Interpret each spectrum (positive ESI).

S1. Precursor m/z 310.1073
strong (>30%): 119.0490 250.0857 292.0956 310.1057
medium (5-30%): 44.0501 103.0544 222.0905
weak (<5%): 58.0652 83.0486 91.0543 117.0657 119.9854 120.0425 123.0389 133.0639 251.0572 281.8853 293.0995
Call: [M+H]+ of C18H15NO4; best candidate, uncertain: O=C(O)CCc1nc(-c2ccc(O)cc2)c(-c2ccccc2)o1. Class: Azoles.
Assigned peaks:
44.0501 = C2H6N+
103.0544 = C8H7+
119.0490 = C8H7O+
222.0905 = C15H12NO+ loss of C3H4O3
250.0857 = C16H12NO2+ loss of C2H4O2
292.0956 = C18H14NO3+ loss of H2O
310.1057 = C18H16NO4+ precursor
Chance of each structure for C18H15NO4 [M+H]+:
0.53 O=C(O)CCc1nc(-c2ccc(O)cc2)c(-c2ccccc2)o1
0.11 O=C(O)CCc1nc(-c2ccccc2)c(-c2ccc(O)cc2)o1
0.36 something else

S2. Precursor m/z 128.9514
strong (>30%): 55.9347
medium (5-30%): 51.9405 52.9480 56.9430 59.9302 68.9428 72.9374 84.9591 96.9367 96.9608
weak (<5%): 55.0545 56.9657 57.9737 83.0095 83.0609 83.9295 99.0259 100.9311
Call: Likely inorganic or metal-containing ion.

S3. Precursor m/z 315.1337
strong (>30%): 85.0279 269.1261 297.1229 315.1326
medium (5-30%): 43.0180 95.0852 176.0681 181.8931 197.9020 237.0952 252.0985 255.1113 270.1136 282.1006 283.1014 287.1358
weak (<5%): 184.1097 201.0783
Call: Neutral losses: H2O to 297.1229, C2H4O2 to 255.1113. Fragments with one fitting formula: 95.0852 C7H11+, 85.0279 C4H5O2+, 43.0180 C2H3O+. Formula: undetermined. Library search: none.

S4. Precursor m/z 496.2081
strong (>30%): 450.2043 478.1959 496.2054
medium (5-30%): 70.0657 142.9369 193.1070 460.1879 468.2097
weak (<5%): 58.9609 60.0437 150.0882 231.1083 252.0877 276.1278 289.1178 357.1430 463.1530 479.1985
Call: Ion formula probably C26H30N3O7+.
Assigned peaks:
60.0437 = C2H6NO+
70.0657 = C4H8N+
193.1070 = C8H17O5+
289.1178 = C15H17N2O4+
357.1430 = C19H21N2O5+
468.2097 = C25H30N3O6+ loss of CO
478.1959 = C26H28N3O6+ loss of H2O
496.2054 = C26H30N3O7+ precursor

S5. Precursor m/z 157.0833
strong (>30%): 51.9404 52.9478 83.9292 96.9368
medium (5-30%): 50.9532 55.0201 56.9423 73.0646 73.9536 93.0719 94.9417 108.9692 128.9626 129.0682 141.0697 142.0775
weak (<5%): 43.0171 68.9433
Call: Likely inorganic or metal-containing ion.

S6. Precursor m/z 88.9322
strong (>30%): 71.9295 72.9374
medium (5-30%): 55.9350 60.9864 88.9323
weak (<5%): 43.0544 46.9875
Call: Likely inorganic or metal-containing ion.

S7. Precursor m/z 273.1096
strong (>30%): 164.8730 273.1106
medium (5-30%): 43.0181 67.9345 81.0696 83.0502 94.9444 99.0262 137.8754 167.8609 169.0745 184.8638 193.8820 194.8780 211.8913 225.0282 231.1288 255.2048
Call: Fragments with one fitting formula: 81.0696 C6H9+, 43.0181 C2H3O+. Formula: undetermined. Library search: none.

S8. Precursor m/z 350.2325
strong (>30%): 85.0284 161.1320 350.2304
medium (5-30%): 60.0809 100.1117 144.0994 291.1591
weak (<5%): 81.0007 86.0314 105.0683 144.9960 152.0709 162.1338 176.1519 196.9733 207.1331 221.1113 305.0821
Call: C20H32NO4+; most likely C20H31NO4 as [M+H]+. No structure assigned. Class: Fatty Acyls.
Assigned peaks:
60.0809 = C3H10N+
85.0284 = C4H5O2+
100.1117 = C6H14N+
161.1320 = C12H17+
291.1591 = C17H23O4+ loss of C3H9N
350.2304 = C20H32NO4+ precursor
Chance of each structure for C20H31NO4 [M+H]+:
0.15 CC(C)Cc1ccc(C(C)C(=O)OC(CC(=O)[O-])C[N+](C)(C)C)cc1 (in silico)
0.85 something else

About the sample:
Species: Homo sapiens
Mass spectrometer: 6545 Q-TOF LC/MS
Study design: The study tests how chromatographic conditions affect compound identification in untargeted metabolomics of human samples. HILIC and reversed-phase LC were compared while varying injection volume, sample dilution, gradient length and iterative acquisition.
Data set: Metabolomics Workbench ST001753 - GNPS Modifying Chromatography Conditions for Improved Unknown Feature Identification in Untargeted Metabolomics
